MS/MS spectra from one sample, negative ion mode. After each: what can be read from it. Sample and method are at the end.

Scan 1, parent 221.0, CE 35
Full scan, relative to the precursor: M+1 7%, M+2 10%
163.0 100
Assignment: Tentative composition C8H5Cl2O3-. What was isolated is the M+2 isotope of that ion. Elutes at 28.4 min.

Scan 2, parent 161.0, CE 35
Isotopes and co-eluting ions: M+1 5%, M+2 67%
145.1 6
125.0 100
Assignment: Tentative composition C6H3Cl2O-. This scan alone may not settle the call. Elutes at 28.4 min.

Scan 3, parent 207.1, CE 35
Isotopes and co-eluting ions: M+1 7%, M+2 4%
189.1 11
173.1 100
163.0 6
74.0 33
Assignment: Tentative composition C10H11N2OS-. May be an in-source fragment. Elutes at 28.4 min.

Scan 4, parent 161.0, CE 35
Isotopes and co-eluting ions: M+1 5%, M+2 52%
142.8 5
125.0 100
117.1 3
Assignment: Tentative composition C6H3Cl2O-. This scan alone may not settle the call. Elutes at 28.4 min.

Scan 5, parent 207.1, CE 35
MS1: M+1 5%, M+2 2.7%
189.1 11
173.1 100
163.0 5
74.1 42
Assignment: Tentative composition C10H11N2OS-. May be an in-source fragment. Elutes at 28.4 min.

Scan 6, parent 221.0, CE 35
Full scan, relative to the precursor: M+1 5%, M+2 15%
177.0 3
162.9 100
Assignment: Tentative composition C8H5Cl2O3-. What was isolated is the M+2 isotope of that ion. Elutes at 28.5 min.

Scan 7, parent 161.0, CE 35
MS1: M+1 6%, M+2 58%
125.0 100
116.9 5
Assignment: Tentative composition C6H3Cl2O-. This scan alone may not settle the call. Elutes at 28.5 min.

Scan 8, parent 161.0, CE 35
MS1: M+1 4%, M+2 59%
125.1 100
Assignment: Tentative composition C6H3Cl2O-. This scan alone may not settle the call. Elutes at 28.5 min.

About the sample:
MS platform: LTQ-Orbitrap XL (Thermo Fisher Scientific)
Run details: a blank or control run
Dataset: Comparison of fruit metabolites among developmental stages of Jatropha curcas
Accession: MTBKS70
